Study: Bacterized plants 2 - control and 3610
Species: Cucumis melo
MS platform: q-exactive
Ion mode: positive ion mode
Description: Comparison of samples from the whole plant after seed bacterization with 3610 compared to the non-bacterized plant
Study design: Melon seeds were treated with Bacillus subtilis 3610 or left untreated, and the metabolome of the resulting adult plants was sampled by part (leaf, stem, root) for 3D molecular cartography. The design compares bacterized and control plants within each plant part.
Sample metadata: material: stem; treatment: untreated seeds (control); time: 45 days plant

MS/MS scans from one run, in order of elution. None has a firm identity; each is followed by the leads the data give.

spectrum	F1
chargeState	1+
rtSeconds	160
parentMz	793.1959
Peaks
    (793.197, 100) [precursor]
    (673.155, 7)
    (581.519, 2)
    (455.098, 18)
    (437.085, 48)
    (419.076, 10)
    (365.065, 9)
    (335.052, 4) [C17H12NaO6+]
    (305.043, 10)
    (260.976, 2)
    (177.054, 16) [C10H9O3+]
    (146.943, 2)
    (145.029, 7) [C9H5O2+]
    (91.910, 2)
//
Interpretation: Tentatively 6'''-Feruloylsaponarin, COc1cc(C=CC(=O)OCC2OC(Oc3cc4oc(-c5ccc(O)cc5)cc(=O)c4c(O)c3C3OC(CO)C(O)C(O)C3O)C(O)C(O)C2O)ccc1O or a related isomer (C37H38O18, [M+Na]+).
Structure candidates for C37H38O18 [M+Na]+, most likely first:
2''-O-(6-feruloylglucosyl)isovitexin, COc1cc(C=CC(=O)OCC2OC(OC3C(c4c(O)cc5oc(-c6ccc(O)cc6)cc(=O)c5c4O)OC(CO)C(O)C3O)C(O)C(O)C2O)ccc1O: 27%
6'''-Feruloylsaponarin, COc1cc(C=CC(=O)OCC2OC(Oc3cc4oc(-c5ccc(O)cc5)cc(=O)c4c(O)c3C3OC(CO)C(O)C(O)C3O)C(O)C(O)C2O)ccc1O: 12%
other: 61%

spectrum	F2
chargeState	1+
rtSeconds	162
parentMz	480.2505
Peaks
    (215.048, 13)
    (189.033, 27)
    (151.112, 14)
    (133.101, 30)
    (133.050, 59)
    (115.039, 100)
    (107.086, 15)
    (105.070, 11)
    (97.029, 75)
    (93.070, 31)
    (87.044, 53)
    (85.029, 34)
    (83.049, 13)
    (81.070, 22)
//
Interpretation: Ranked ion formulas (unconfirmed): C25H39NO6P+ 0.30. Low-mass fragments fit 133.101 C10H13+, 115.039 C5H7O3+, 107.086 C8H11+, 105.070 C8H9+, 93.070 C7H9+, 87.044 C4H7O2+, 85.029 C4H5O2+, 83.049 C5H7O+, 81.070 C6H9+.

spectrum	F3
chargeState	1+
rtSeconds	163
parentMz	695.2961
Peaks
    (538.218, 17) [C28H32N3O8+]
    (506.192, 47) [C27H28N3O7+]
    (373.140, 16) [C19H21N2O6+]
    (329.066, 13)
    (325.119, 50) [C18H17N2O4+]
    (303.133, 27) [C16H19N2O4+]
    (285.124, 19) [C16H17N2O3+]
    (204.066, 100) [C11H10NO3+]
    (190.050, 14) [C10H8NO3+]
    (182.081, 35) [C9H12NO3+]
    (172.040, 14) [C10H6NO2+]
    (166.086, 46) [C9H12NO2+]
    (164.071, 29) [C9H10NO2+]
    (138.092, 28) [C8H12NO+]
//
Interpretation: Likely formula C35H42N4O11 ([M+H]+, ion C35H43N4O11+).

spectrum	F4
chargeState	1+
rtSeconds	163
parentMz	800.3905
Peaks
    (638.329, 9)
    (579.381, 7)
    (499.306, 100) [C30H43O6+]
    (481.296, 62)
    (387.219, 10)
    (369.207, 21) [C23H29O4+]
    (315.196, 8) [C20H27O3+]
    (283.170, 7) [C19H23O2+]
    (189.127, 8) [C13H17O+]
    (165.091, 10) [C10H13O2+]
    (139.076, 28) [C8H11O2+]
    (135.080, 8) [C9H11O+]
    (123.081, 9) [C8H11O+]
    (111.081, 63) [C7H11O+]
//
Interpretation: Tentative composition C39H62NO14S+.

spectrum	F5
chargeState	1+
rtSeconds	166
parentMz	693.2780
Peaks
    (675.266, 4) [C35H39N4O10+]
    (337.140, 12) [C16H21N2O6+]
    (325.118, 6) [C18H17N2O4+]
    (319.129, 100) [C16H19N2O5+]
    (301.118, 95) [C16H17N2O4+]
    (273.123, 5) [C15H17N2O3+]
    (259.108, 43) [C14H15N2O3+]
    (255.112, 2)
    (204.066, 21) [C11H10NO3+]
    (177.055, 5) [C10H9O3+]
    (172.039, 2)
    (166.086, 5) [C9H12NO2+]
    (138.091, 2)
//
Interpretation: Likely formula C35H40N4O11 ([M+H]+, ion C35H41N4O11+). Likely class: Tetrapyrroles and derivatives.
Structure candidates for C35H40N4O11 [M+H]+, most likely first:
COC(=O)C1C(=O)c2c([nH]c(Cc3[nH]c(C=O)c(C)c3CCO)c2C)C1c1[nH]c(C=C2NC(=O)C(C(O)CO)=C2CO)c(C)c1CCC(=O)O (in silico): 11%
other: 89%

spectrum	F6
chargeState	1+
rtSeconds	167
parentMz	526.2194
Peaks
    (494.193, 39) [C26H28N3O7+]
    (476.180, 7) [C26H26N3O6+]
    (343.130, 16) [C18H19N2O5+]
    (341.113, 18) [C18H17N2O5+]
    (329.114, 23) [C17H17N2O5+]
    (325.118, 100) [C18H17N2O4+]
    (297.123, 15) [C17H17N2O3+]
    (204.066, 27) [C11H10NO3+]
    (190.050, 28) [C10H8NO3+]
    (172.039, 8) [C10H6NO2+]
    (166.086, 40) [C9H12NO2+]
    (138.092, 13) [C8H12NO+]
    (136.076, 7) [C8H10NO+]
    (124.076, 20) [C7H10NO+]
//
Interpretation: Likely formula C27H31N3O8 ([M+H]+, ion C27H32N3O8+).

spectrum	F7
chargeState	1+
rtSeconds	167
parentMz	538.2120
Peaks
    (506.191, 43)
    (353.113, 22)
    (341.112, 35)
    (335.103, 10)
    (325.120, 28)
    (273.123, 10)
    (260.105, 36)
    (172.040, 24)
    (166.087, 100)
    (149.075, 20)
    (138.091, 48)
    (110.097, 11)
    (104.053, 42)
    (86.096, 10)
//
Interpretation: Low-mass fragments fit 110.097 C7H12N+, 86.096 C5H12N+.

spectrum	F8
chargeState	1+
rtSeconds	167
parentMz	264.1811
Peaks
    (229.144, 100) [C12H21O4+]
    (173.117, 47) [C9H17O3+]
    (155.107, 26) [C9H15O2+]
    (137.096, 8) [C9H13O+]
    (119.086, 7) [C9H11+]
    (111.080, 2)
    (109.101, 80) [C8H13+]
    (103.039, 3)
    (95.086, 4) [C7H11+]
    (93.070, 2)
    (83.086, 3)
    (81.070, 3)
//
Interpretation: A weak lead: MG 9:1;O, C12H22O5, [M+NH4]+.

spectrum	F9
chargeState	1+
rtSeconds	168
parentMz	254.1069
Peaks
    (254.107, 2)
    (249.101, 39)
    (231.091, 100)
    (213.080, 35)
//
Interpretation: Likely metal adduct ion.

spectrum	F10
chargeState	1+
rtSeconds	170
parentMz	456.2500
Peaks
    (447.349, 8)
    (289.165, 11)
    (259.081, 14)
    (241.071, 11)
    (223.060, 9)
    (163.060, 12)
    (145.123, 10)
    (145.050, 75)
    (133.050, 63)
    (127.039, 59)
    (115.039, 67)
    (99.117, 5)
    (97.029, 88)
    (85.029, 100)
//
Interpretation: Ranked ion formulas (unconfirmed): C23H39NO6P+ 0.26. Low-mass fragments fit 145.123 C8H17O2+, 115.039 C5H7O3+, 99.117 C7H15+, 85.029 C4H5O2+.

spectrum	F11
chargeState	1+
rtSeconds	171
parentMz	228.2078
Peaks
    (183.149, 98) [C10H19N2O+]
    (156.138, 100) [C9H18NO+]
    (104.927, 7)
//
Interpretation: Tentative composition C12H26N3O+. A better scan would help confirm this.

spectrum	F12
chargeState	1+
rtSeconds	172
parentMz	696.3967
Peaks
    (625.339, 35) [C36H49O9+]
    (595.328, 26) [C35H47O8+]
    (499.306, 62) [C30H43O6+]
    (481.296, 100)
    (463.285, 70)
    (241.159, 30) [C17H21O+]
    (189.128, 32) [C13H17O+]
    (175.112, 30) [C12H15O+]
    (165.091, 30) [C10H13O2+]
    (139.075, 31) [C8H11O2+]
    (135.081, 50) [C9H11O+]
    (123.081, 36) [C8H11O+]
    (111.081, 65) [C7H11O+]
    (95.049, 42) [C6H7O+]
//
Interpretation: Likely formula C36H54O12 ([M+NH4]+, ion C36H58NO12+). Likely class: Steroids and steroid derivatives.
Structure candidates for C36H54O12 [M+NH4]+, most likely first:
arvenin III, CC(C)(O)C=CC(=O)C(C)(O)C1C(O)CC2(C)C3CC=C4C(CC(OC5OC(CO)C(O)C(O)C5O)C(=O)C4(C)C)C3(C)C(=O)CC12C: 12%
other: 88%

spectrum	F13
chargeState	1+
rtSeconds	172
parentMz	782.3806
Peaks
    (620.326, 100) [C33H50NO8S+]
    (608.886, 4)
    (602.314, 7) [C33H48NO7S+]
    (481.295, 18) [C30H41O5+]
    (189.127, 4) [C13H17O+]
    (187.111, 4)
    (174.058, 5) [C7H12NO2S+]
    (165.092, 4)
    (151.112, 3)
    (139.076, 6) [C8H11O2+]
    (137.096, 4)
    (111.081, 6) [C7H11O+]
    (109.065, 5) [C7H9O+]
    (97.065, 18) [C6H9O+]
//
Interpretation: Likely formula C39H59NO13S ([M+H]+, ion C39H60NO13S+).

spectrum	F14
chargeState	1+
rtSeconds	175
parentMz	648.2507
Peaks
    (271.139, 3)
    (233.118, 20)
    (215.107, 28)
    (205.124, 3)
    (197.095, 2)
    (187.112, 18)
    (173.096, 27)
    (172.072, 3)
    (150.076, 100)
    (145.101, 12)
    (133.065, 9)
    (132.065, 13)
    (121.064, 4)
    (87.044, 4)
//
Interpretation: Ranked ion formulas (unconfirmed): C28H42NO16+ 0.83. Top candidate: [M+NH4]+ of C28H38O16. If C28H42NO16+: fragment formulas: 233.118 C14H17O3+, 215.107 C14H15O2+, 187.112 C13H15O+, 173.096 C12H13O+, 150.076 C5H12NO4+, 145.101 C11H13+, 133.065 C9H9O+, 87.044 C4H7O2+.

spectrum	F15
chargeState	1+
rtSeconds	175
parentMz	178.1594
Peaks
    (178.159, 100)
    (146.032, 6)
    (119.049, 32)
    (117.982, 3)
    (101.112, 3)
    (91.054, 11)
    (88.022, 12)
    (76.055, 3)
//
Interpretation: Tentative composition C12H20N+.

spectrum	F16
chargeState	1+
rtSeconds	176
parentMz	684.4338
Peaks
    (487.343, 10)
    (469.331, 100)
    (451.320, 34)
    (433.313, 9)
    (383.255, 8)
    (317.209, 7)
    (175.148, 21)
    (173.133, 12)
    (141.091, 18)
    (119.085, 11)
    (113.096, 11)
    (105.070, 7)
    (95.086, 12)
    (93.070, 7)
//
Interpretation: Likely formula C36H58O11 ([M+NH4]+, ion C36H62NO11+). Some main peaks are unassigned, so the spectrum may be mixed.

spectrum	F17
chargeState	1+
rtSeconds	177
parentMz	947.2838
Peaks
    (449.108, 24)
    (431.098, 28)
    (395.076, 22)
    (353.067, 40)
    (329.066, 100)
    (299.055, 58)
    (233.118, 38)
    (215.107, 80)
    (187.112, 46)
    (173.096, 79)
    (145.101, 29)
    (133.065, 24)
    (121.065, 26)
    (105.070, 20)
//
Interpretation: Low-mass fragments fit 145.101 C11H13+, 105.070 C8H9+.

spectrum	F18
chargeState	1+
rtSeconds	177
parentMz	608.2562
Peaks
    (355.140, 8) [C17H23O8+]
    (337.128, 11) [C17H21O7+]
    (233.117, 55) [C14H17O3+]
    (215.107, 100) [C14H15O2+]
    (205.123, 18) [C13H17O2+]
    (197.097, 18) [C14H13O+]
    (187.112, 35) [C13H15O+]
    (179.084, 6)
    (173.096, 67) [C12H13O+]
    (145.101, 23) [C11H13+]
    (133.065, 24) [C9H9O+]
    (121.065, 20) [C8H9O+]
    (105.070, 6) [C8H9+]
    (86.096, 6)
//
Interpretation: Tentative composition C26H42NO15+.

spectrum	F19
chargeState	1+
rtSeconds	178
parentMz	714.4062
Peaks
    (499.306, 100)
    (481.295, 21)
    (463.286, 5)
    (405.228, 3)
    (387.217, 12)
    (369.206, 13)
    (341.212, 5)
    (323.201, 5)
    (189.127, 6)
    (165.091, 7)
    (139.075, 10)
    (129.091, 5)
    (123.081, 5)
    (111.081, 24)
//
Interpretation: The ion is C36H60NO13+. Some main peaks are unassigned, so the spectrum may be mixed.

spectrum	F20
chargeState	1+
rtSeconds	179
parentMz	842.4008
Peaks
    (680.346, 12) [C35H54NO10S+]
    (661.361, 19)
    (602.315, 20)
    (499.306, 100)
    (481.295, 57)
    (387.218, 23) [C23H31O5+]
    (369.207, 26) [C23H29O4+]
    (189.127, 12) [C13H17O+]
    (187.112, 13) [C13H15O+]
    (174.059, 19) [C7H12NO2S+]
    (165.091, 17) [C10H13O2+]
    (139.076, 23) [C8H11O2+]
    (123.080, 17) [C8H11O+]
    (111.081, 72) [C7H11O+]
//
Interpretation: Tentative composition C41H64NO15S+.

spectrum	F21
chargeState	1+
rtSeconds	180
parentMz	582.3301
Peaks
    (403.250, 13)
    (385.238, 100) [C24H33O4+]
    (367.227, 54)
    (343.227, 42) [C22H31O3+]
    (341.212, 14) [C22H29O3+]
    (325.216, 40) [C22H29O2+]
    (307.205, 19) [C22H27O+]
    (291.174, 10) [C21H23O+]
    (223.149, 12) [C17H19+]
    (189.128, 10) [C13H17O+]
    (179.107, 13) [C11H15O2+]
    (151.039, 12) [C8H7O3+]
    (137.096, 12) [C9H13O+]
    (135.080, 13) [C9H11O+]
//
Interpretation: Tentatively CC(=O)C1C(O)CC2(C)C3CC=C4C(CC(OC5OC(CO)C(O)C(O)C5O)C(=O)C4(C)C)C3(C)C(=O)CC12C or a related isomer (C30H44O10, [M+NH4]+).
Structure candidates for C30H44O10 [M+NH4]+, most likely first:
CC(=O)C1C(O)CC2(C)C3CC=C4C(CC(OC5OC(CO)C(O)C(O)C5O)C(=O)C4(C)C)C3(C)C(=O)CC12C: 39%
other: 61%

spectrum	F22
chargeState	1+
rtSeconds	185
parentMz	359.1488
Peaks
    (256.227, 8)
    (205.086, 18) [C12H13O3+]
    (193.086, 10) [C11H13O3+]
    (187.075, 17) [C12H11O2+]
    (179.071, 9) [C10H11O3+]
    (175.076, 30) [C11H11O2+]
    (162.067, 10)
    (161.060, 29) [C10H9O2+]
    (151.076, 10) [C9H11O2+]
    (149.060, 14) [C9H9O2+]
    (147.045, 14) [C9H7O2+]
    (137.060, 100) [C8H9O2+]
    (133.065, 9) [C9H9O+]
    (119.049, 22) [C8H7O+]
//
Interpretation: Tentatively COc1cc(C(O)C(CO)Oc2ccc(C=CCO)cc2OC)ccc1O or a related isomer (C20H24O7, [M+H-H2O]+).
Structure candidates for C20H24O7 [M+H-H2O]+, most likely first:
COc1cc(C(O)C(CO)Oc2ccc(C=CCO)cc2OC)ccc1O: 36%
other: 64%

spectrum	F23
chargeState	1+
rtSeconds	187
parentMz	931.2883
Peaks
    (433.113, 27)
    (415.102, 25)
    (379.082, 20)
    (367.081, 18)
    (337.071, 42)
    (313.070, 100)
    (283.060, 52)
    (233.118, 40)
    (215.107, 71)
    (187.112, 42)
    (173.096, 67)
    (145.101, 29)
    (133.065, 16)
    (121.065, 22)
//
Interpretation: Low-mass fragments fit 145.101 C11H13+.

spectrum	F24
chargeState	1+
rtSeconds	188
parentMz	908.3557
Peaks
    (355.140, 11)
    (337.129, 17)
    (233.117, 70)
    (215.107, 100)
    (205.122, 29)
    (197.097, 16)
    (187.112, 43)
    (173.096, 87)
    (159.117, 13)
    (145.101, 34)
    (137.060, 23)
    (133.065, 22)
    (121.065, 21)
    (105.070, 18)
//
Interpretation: Low-mass fragments fit 159.117 C12H15+, 145.101 C11H13+, 105.070 C8H9+.

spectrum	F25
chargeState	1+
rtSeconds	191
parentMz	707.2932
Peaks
    (657.258, 12) [C35H37N4O9+]
    (625.230, 6) [C34H33N4O8+]
    (568.231, 23)
    (551.226, 26)
    (550.219, 100) [C29H32N3O8+]
    (518.193, 25)
    (472.148, 16)
    (454.139, 6) [C26H20N3O5+]
    (397.142, 21)
    (365.114, 7) [C20H17N2O5+]
    (351.099, 7) [C19H15N2O5+]
    (339.133, 6) [C19H19N2O4+]
    (293.091, 5) [C17H13N2O3+]
    (166.086, 18) [C9H12NO2+]
//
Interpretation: Likely formula C36H42N4O11 ([M+H]+, ion C36H43N4O11+).

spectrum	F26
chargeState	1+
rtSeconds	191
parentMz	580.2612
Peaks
    (231.050, 7) [C9H11O7+]
    (145.050, 12) [C6H9O4+]
    (135.117, 77) [C10H15+]
    (127.039, 31) [C6H7O3+]
    (109.101, 6) [C8H13+]
    (109.028, 17) [C6H5O2+]
    (107.086, 100) [C8H11+]
    (105.018, 29) [C3H5O4+]
    (97.029, 17) [C5H5O2+]
    (95.086, 7) [C7H11+]
    (93.070, 81) [C7H9+]
    (91.054, 16) [C7H7+]
    (85.029, 36) [C4H5O2+]
    (79.054, 6) [C6H7+]
//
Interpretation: Tentative composition C23H43NNaO14+. This ion alone may not settle the call.

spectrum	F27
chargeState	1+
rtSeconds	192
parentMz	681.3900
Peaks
    (501.323, 30) [C30H45O6+]
    (484.314, 14)
    (483.312, 58) [C30H43O5+]
    (465.302, 21)
    (189.128, 18) [C13H17O+]
    (185.118, 8) [C10H17O3+]
    (167.107, 19) [C10H15O2+]
    (159.117, 5) [C12H15+]
    (149.096, 12) [C10H13O+]
    (141.091, 9) [C8H13O2+]
    (123.080, 12) [C8H11O+]
    (121.101, 5) [C9H13+]
    (113.096, 100) [C7H13O+]
    (95.086, 21) [C7H11+]
//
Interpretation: Tentatively CC(C)(O)CCC(=O)C(C)(O)C1C(O)CC2(C)C3CC=C4C(CC(OC5OC(CO)C(O)C(O)C5O)C(=O)C4(C)C)C3(C)C(=O)CC12C or a related isomer (C36H56O12, [M+H]+). Likely class: Steroids and steroid derivatives.

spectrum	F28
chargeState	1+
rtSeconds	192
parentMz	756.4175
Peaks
    (499.306, 100) [C30H43O6+]
    (481.295, 19)
    (405.227, 3)
    (387.217, 12) [C23H31O5+]
    (369.207, 13) [C23H29O4+]
    (341.213, 6) [C22H29O3+]
    (323.201, 4) [C22H27O2+]
    (315.196, 4) [C20H27O3+]
    (283.169, 4) [C19H23O2+]
    (183.117, 5) [C14H15+]
    (165.091, 8) [C10H13O2+]
    (139.076, 8) [C8H11O2+]
    (123.080, 6) [C8H11O+]
    (111.081, 23) [C7H11O+]
//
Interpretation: Likely formula C38H58O14 ([M+NH4]+, ion C38H62NO14+).
Structure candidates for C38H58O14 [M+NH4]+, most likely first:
CC(=O)OC(C)(C)C=CC(=O)C(C)(O)C1C(O)CC2(C)C3C(O)C=C4C(CC(OC5OC(CO)C(O)C(O)C5O)C(O)C4(C)C)C3(C)C(=O)CC12C (in silico): 10%
other: 90%

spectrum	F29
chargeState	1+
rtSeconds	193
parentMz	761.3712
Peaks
    (761.372, 100) [precursor]
    (701.349, 24) [C36H54NaO12+]
    (659.374, 5) [C35H56NaO10+]
    (370.333, 4)
    (351.143, 18)
    (219.781, 4)
    (216.151, 3) [C15H20O+•]
    (190.049, 4)
    (124.055, 4)
//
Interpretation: Likely formula C38H58O14 ([M+Na]+, ion C38H58NaO14+). Likely class: Steroids and steroid derivatives.
